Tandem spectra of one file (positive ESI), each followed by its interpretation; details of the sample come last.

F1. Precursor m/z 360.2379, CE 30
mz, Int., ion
88.1121, 100, C5H14N+
256.4248, 39, 
201.6002, 38, 
331.1512, 37, 
297.2064, 36, C17H29O4+ (loss of CH5NO2)
Annotation: Best ion formula, uncertain: C18H34NO6+. The spectrum may be mixed. Elutes at 9.7 min.

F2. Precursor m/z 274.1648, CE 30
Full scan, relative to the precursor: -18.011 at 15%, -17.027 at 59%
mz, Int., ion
193.1226, 100, C12H17O2+ (loss of CH7NO3)
239.1280, 58, C13H19O4+ (loss of H2O + NH3)
113.0596, 47, C6H9O2+ (loss of C7H15NO3)
211.1340, 47, 
237.1500, 45, 
236.0993, 43, 
184.8416, 41, 
221.0856, 40, 
221.1160, 38, C13H17O3+ (loss of 2 H2O + NH3)
Annotation: Best ion formula, uncertain: C13H24NO5+. Elutes at 9.7 min.

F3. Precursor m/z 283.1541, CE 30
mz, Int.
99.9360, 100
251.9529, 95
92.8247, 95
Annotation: Best ion formula, uncertain: C15H23O5+. A better scan would help confirm this. Much of the strong signal is not assigned to this ion. The spectrum may be mixed. Elutes at 9.7 min.

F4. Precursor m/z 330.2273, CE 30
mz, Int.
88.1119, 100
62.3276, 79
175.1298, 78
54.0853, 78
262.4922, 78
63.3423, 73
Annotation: Best ion formula, uncertain: C17H32NO5+. Much of the strong signal is not assigned to this ion. The spectrum may be mixed. Elutes at 9.7 min.

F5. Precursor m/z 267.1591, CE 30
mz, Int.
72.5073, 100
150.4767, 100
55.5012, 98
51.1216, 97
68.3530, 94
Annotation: Best ion formula, uncertain: C15H23O4+. A better scan would help confirm this. Much of the strong signal is not assigned to this ion. The spectrum may be mixed. Elutes at 9.7 min.

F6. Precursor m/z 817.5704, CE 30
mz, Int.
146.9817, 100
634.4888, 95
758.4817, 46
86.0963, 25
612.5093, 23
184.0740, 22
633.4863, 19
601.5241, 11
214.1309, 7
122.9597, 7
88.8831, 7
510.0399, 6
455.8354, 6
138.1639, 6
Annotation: Best ion formula, uncertain: C43H82N2O10P+. This ion alone may not settle the call. The spectrum may be mixed. Elutes at 9.7 min.

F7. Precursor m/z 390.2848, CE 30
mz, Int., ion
149.0231, 100, C8H5O3+
57.0698, 11, C4H9+
71.0855, 11, C5H11+
167.0334, 10, C8H7O4+
88.1115, 9, C5H14N+
99.0439, 5, C5H7O2+
210.9652, 5, 
135.8541, 5, 
Annotation: Best ion formula, uncertain: C20H40NO6+. This ion alone may not settle the call. The spectrum may be mixed. Elutes at 9.7 min.

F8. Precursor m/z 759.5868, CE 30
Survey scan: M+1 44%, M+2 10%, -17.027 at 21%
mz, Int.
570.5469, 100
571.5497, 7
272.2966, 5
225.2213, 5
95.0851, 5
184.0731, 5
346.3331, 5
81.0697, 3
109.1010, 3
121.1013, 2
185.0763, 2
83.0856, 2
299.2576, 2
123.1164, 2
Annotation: Ranked ion formulas (unconfirmed): C45H79N2O7+ (score 0.13, explains 85%). Elutes at 9.7 min.

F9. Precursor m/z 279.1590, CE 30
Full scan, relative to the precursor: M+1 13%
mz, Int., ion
149.0231, 100, C8H5O3+ (loss of C8H18O)
177.5003, 4, 
57.0701, 3, 
90.5921, 3, 
Annotation: Tentatively Diisobutyl phthalate, CC(C)COC(=O)c1ccccc1C(=O)OCC(C)C or a related isomer (C16H22O4, [M+H]+). A better scan would help confirm this. Elutes at 9.7 min.
Structure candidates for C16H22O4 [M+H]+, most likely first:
  Diisobutyl phthalate, CC(C)COC(=O)c1ccccc1C(=O)OCC(C)C: 0.26
  Dibutyl phthalate, CCCCOC(=O)c1ccccc1C(=O)OCCCC: 0.11
  MEHP, CCCCC(CC)COC(=O)c1ccccc1C(=O)O: 0.04
  Octyl hydrogen phthalate, CCCCCCCCOC(=O)c1ccccc1C(=O)O: 0.03
  other: 0.56

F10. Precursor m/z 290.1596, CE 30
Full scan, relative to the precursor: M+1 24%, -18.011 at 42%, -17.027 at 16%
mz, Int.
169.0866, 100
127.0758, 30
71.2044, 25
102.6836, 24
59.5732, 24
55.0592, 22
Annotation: Ion formula C13H24NO6+; adduct and structure open. A better scan would help confirm this. Elutes at 9.7 min.

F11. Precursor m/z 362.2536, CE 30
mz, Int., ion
99.0437, 100, C5H7O2+
97.0649, 69, C6H9O+
74.0962, 59, C4H12N+
123.0804, 54, C8H11O+
71.0488, 46, C4H7O+
69.9903, 44, 
Annotation: Ion formula C18H36NO6+; adduct and structure open. A better scan would help confirm this. The spectrum may be mixed. Elutes at 9.7 min.

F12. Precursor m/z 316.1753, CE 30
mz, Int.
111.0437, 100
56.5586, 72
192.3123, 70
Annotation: Best ion formula, uncertain: C15H26NO6+. A better scan would help confirm this. Much of the strong signal is not assigned to this ion. The spectrum may be mixed. Elutes at 9.7 min.

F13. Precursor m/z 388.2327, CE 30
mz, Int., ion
88.1117, 100, C5H14N+
169.0851, 20, C9H13O3+
353.2805, 18, 
Annotation: Best ion formula, uncertain: C19H34NO7+. This ion alone may not settle the call. The spectrum may be mixed. Elutes at 9.7 min.

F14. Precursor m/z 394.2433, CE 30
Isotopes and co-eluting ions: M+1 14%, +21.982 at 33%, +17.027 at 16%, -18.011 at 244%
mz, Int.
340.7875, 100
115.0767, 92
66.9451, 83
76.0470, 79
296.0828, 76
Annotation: Best ion formula, uncertain: C18H36NO8+. This ion alone may not settle the call. Much of the strong signal is not assigned to this ion. Elutes at 9.7 min.

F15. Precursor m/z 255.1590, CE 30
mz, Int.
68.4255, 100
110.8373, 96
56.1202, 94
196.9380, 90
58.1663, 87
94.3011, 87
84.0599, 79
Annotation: Best ion formula, uncertain: C14H23O4+. A better scan would help confirm this. Much of the strong signal is not assigned to this ion. The spectrum may be mixed. Elutes at 9.7 min.

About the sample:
Organism or sample type: Caenorhabditis elegans
Acquired on: Thermo Orbitrap ID-X Tribrid
Sample metadata: genotype: osm-8(dr170) mutant; time: day 1 adult; material: whole worms (day 1 adults); method: positive mode lipidomics, C18; medium: NGM plates with OP50, 51 mM NaCl; sample source: C.Elegans tissue
Data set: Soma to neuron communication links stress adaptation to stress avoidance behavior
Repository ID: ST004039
